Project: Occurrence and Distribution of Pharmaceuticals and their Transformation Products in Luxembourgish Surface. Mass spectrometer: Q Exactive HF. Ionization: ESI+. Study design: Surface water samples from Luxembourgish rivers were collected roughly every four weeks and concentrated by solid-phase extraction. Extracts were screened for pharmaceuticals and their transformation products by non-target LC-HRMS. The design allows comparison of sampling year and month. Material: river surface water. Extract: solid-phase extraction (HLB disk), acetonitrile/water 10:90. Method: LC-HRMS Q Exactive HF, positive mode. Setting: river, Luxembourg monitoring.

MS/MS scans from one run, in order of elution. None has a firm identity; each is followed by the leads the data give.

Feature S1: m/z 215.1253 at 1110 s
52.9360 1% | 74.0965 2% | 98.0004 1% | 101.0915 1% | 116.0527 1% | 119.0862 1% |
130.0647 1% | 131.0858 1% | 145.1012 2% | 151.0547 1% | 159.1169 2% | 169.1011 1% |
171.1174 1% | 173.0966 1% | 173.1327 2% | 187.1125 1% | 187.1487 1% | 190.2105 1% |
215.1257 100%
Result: Low-mass fragments fit 74.0965 C4H12N+.

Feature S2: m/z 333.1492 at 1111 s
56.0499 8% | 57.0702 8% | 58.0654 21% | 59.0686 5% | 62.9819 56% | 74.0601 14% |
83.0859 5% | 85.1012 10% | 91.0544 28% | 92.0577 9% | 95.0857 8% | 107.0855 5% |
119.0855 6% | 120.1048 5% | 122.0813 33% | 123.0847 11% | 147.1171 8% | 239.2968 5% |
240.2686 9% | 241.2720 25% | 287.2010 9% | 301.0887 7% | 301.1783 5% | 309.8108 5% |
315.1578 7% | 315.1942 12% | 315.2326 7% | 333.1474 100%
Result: Low-mass fragments fit 147.1171 C11H15+, 122.0813 C4H12NO3+, 119.0855 C9H11+, 107.0855 C8H11+, 95.0857 C7H11+, 91.0544 C7H7+, 85.1012 C6H13+, 83.0859 C6H11+, 74.0601 C3H8NO+, 58.0654 C3H8N+, 57.0702 C4H9+, 56.0499 C3H6N+.

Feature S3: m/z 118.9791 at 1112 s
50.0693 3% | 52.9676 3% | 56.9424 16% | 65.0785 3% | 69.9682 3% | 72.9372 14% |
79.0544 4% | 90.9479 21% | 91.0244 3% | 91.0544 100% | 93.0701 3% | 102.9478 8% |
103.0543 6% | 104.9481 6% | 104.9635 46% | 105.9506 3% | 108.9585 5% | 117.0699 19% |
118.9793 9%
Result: Losses from the precursor: C2H4 to 90.9479, C2H6O to 72.9372.
